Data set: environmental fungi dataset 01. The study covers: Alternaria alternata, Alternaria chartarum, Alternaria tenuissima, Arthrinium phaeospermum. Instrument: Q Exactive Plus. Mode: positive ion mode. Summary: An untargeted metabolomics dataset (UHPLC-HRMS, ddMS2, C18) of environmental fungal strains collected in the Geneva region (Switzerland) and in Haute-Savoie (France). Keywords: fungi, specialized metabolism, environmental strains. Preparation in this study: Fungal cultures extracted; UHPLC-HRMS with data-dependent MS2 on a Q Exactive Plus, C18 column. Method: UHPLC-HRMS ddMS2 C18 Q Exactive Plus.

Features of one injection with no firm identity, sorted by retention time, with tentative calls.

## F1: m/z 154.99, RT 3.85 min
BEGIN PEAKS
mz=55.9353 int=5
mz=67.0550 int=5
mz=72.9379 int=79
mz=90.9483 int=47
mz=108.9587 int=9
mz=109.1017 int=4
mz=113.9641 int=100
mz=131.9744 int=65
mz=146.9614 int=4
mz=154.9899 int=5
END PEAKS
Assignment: Likely inorganic or metal-containing ion. Confidence 0.80.

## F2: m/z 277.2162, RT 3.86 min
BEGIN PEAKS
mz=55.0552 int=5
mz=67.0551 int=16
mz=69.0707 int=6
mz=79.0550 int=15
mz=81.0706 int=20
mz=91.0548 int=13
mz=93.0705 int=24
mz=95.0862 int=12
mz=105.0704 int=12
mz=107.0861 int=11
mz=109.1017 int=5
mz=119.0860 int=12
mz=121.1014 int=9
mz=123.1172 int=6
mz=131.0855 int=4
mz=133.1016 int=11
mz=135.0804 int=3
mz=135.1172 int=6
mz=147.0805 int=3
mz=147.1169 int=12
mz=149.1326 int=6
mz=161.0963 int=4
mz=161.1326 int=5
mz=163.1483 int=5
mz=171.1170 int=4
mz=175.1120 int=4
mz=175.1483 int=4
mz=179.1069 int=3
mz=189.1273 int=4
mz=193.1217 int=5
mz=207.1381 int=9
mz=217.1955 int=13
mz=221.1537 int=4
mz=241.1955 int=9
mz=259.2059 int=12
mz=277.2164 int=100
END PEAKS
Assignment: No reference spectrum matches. No confident formula. Fragments with one fitting formula: 163.1483 C12H19+, 161.1326 C12H17+, 149.1326 C11H17+, 147.1169 C11H15+, 147.0805 C10H11O+, 135.1172 C10H15+, 135.0804 C9H11O+, 133.1016 C10H13+, 131.0855 C10H11+, 123.1172 C9H15+, 121.1014 C9H13+, 119.0860 C9H11+, 109.1017 C8H13+, 107.0861 C8H11+, 105.0704 C8H9+, 95.0862 C7H11+, 93.0705 C7H9+, 91.0548 C7H7+. Often a marker: 91.0548 (benzyl or tropylium); isomers are possible.

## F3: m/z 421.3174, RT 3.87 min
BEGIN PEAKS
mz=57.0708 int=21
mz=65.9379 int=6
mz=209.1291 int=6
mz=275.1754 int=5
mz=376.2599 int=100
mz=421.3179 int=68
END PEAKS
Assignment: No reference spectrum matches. No confident formula.

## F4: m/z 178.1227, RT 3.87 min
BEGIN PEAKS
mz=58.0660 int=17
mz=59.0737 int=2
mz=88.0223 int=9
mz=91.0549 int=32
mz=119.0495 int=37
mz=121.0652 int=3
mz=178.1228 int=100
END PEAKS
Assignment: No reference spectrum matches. No confident formula. Fragments with one fitting formula: 121.0652 C8H9O+, 91.0549 C7H7+. Often a marker: 91.0549 (benzyl or tropylium); isomers are possible.

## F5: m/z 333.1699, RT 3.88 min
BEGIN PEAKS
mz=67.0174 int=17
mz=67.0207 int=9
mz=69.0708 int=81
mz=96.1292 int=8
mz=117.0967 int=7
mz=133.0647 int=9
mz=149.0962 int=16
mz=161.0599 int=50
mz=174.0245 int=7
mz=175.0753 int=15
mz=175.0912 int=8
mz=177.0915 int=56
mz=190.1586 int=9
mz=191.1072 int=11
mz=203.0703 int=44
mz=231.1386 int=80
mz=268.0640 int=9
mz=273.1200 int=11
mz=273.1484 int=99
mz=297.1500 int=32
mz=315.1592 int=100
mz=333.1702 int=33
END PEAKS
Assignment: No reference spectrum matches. No confident formula. Fragments with one fitting formula: 149.0962 C10H13O+, 133.0647 C9H9O+.

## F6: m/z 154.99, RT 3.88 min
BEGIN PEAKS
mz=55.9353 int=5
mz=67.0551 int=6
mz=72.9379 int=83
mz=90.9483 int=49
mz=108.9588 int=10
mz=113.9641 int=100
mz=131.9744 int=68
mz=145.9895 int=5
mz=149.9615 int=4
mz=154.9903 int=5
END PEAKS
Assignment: Likely inorganic or metal-containing ion. Confidence 0.80.

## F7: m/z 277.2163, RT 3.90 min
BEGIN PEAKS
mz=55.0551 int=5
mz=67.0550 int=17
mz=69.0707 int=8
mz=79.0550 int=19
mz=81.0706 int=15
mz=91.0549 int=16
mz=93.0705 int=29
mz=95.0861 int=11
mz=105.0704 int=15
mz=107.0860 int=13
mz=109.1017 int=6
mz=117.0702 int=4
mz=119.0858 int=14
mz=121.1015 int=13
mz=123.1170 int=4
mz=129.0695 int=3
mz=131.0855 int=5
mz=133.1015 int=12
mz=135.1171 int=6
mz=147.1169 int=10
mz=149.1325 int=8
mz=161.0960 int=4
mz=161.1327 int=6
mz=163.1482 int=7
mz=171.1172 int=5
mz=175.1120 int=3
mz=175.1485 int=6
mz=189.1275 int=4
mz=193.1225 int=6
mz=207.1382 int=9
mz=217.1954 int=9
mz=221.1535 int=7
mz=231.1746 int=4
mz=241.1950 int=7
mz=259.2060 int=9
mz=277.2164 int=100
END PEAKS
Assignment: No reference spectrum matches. No confident formula. Fragments with one fitting formula: 163.1482 C12H19+, 161.1327 C12H17+, 161.0960 C11H13O+, 149.1325 C11H17+, 147.1169 C11H15+, 135.1171 C10H15+, 133.1015 C10H13+, 131.0855 C10H11+, 123.1170 C9H15+, 121.1015 C9H13+, 119.0858 C9H11+, 117.0702 C9H9+, 109.1017 C8H13+, 107.0860 C8H11+, 105.0704 C8H9+, 95.0861 C7H11+, 93.0705 C7H9+, 91.0549 C7H7+. Often a marker: 91.0549 (benzyl or tropylium); isomers are possible.

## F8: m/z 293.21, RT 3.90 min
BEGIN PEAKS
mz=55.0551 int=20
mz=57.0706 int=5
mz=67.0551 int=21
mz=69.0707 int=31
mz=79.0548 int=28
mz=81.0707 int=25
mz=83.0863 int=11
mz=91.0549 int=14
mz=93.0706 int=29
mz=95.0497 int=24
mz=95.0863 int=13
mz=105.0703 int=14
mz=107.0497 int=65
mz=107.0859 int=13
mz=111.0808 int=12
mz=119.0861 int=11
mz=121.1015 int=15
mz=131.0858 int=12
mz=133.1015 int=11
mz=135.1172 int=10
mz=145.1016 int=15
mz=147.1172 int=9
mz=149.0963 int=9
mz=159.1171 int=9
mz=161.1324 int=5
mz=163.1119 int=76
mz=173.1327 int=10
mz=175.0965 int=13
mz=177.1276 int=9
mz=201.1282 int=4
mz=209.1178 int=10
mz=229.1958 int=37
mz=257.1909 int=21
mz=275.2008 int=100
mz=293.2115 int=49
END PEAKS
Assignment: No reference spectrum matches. No confident formula. Fragments with one fitting formula: 173.1327 C13H17+, 163.1119 C11H15O+, 159.1171 C12H15+, 149.0963 C10H13O+, 147.1172 C11H15+, 145.1016 C11H13+, 135.1172 C10H15+, 133.1015 C10H13+, 131.0858 C10H11+, 121.1015 C9H13+, 119.0861 C9H11+, 111.0808 C7H11O+, 107.0859 C8H11+, 107.0497 C7H7O+, 105.0703 C8H9+, 95.0497 C6H7O+, 91.0549 C7H7+, 79.0548 C6H7+.

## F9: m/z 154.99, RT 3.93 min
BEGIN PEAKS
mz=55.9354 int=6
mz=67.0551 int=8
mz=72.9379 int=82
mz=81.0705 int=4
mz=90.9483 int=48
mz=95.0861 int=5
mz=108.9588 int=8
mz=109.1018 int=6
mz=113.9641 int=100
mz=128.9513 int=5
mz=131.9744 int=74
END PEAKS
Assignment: Likely inorganic or metal-containing ion. Confidence 0.80.

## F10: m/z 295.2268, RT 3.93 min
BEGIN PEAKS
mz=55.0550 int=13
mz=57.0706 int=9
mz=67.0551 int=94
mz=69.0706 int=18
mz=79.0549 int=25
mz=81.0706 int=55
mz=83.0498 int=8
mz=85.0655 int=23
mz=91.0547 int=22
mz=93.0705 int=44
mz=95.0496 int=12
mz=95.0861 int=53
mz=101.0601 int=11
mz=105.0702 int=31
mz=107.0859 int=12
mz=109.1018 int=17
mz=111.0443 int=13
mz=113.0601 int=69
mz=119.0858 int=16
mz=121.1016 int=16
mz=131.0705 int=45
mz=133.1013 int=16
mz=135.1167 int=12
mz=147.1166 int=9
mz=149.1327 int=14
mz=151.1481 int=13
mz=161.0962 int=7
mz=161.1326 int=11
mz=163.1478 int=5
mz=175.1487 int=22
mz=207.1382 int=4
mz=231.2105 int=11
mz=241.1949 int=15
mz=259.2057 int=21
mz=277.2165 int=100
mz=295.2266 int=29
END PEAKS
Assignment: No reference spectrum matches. No confident formula. Fragments with one fitting formula: 161.1326 C12H17+, 151.1481 C11H19+, 149.1327 C11H17+, 135.1167 C10H15+, 133.1013 C10H13+, 131.0705 C6H11O3+, 121.1016 C9H13+, 119.0858 C9H11+, 113.0601 C6H9O2+, 111.0443 C6H7O2+, 109.1018 C8H13+, 107.0859 C8H11+, 105.0702 C8H9+, 101.0601 C5H9O2+, 95.0861 C7H11+, 95.0496 C6H7O+, 93.0705 C7H9+, 91.0547 C7H7+. Often a marker: 91.0547 (benzyl or tropylium); isomers are possible.

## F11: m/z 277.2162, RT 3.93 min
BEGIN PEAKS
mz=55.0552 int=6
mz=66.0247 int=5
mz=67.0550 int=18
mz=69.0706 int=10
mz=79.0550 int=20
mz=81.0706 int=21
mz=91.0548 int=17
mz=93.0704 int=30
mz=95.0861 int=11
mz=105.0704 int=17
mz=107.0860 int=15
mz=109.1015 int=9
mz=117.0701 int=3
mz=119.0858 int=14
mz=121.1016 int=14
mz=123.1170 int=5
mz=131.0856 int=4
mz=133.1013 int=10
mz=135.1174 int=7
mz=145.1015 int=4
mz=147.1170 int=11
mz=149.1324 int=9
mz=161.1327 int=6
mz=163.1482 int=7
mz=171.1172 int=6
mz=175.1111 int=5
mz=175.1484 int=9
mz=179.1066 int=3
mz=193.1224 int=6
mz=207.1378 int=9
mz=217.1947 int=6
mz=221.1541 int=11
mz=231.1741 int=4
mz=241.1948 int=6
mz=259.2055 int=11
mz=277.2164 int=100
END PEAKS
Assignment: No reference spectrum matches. No confident formula. Fragments with one fitting formula: 163.1482 C12H19+, 161.1327 C12H17+, 149.1324 C11H17+, 147.1170 C11H15+, 145.1015 C11H13+, 135.1174 C10H15+, 133.1013 C10H13+, 131.0856 C10H11+, 123.1170 C9H15+, 121.1016 C9H13+, 119.0858 C9H11+, 117.0701 C9H9+, 109.1015 C8H13+, 107.0860 C8H11+, 105.0704 C8H9+, 95.0861 C7H11+, 93.0704 C7H9+, 91.0548 C7H7+. Often a marker: 91.0548 (benzyl or tropylium); isomers are possible.

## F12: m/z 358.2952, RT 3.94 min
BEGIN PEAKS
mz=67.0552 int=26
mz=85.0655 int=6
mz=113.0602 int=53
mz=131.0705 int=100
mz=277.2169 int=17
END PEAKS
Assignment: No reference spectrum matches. No confident formula. Fragments with one fitting formula: 131.0705 C6H11O3+, 113.0602 C6H9O2+.

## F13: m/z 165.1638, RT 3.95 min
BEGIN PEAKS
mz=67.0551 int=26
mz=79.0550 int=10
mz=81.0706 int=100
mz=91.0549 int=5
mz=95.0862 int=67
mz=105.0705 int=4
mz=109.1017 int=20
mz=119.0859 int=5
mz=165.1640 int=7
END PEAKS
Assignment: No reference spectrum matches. No confident formula. Fragments with one fitting formula: 109.1017 C8H13+, 95.0862 C7H11+.

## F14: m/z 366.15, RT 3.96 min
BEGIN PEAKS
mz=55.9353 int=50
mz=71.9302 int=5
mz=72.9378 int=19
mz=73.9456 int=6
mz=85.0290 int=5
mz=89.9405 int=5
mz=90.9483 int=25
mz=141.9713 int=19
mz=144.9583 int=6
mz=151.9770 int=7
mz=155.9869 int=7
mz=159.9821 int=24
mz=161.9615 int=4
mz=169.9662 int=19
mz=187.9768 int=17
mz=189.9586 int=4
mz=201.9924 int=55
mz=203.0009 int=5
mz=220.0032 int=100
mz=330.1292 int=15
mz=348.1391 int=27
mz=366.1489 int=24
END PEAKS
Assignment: Likely iron adduct ion: FeC15H33NO3Cl+. Confidence 0.82.

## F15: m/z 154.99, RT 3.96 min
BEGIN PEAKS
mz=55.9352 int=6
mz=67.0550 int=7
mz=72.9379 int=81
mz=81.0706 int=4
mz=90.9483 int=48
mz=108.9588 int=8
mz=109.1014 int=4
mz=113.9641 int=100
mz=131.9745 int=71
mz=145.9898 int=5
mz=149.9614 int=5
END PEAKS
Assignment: Likely inorganic or metal-containing ion. Confidence 0.80.

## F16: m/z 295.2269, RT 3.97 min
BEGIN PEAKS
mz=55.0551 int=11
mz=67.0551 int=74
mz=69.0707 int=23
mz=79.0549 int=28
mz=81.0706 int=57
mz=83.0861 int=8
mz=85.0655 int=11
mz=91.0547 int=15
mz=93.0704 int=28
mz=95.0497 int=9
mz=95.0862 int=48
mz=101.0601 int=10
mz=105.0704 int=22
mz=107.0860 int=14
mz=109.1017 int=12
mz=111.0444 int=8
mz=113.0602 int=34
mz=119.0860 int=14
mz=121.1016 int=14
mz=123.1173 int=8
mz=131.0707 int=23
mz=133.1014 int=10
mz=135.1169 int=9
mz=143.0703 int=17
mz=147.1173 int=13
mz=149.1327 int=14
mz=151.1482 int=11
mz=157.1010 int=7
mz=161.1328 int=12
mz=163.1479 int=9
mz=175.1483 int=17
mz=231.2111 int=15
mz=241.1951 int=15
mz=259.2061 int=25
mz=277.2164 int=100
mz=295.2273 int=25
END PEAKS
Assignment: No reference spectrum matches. No confident formula. Fragments with one fitting formula: 161.1328 C12H17+, 151.1482 C11H19+, 149.1327 C11H17+, 147.1173 C11H15+, 143.0703 C7H11O3+, 135.1169 C10H15+, 133.1014 C10H13+, 131.0707 C6H11O3+, 123.1173 C9H15+, 121.1016 C9H13+, 119.0860 C9H11+, 113.0602 C6H9O2+, 111.0444 C6H7O2+, 109.1017 C8H13+, 107.0860 C8H11+, 105.0704 C8H9+, 101.0601 C5H9O2+, 95.0862 C7H11+, 95.0497 C6H7O+, 93.0704 C7H9+, 91.0547 C7H7+, 83.0861 C6H11+. Often a marker: 91.0547 (benzyl or tropylium); isomers are possible.
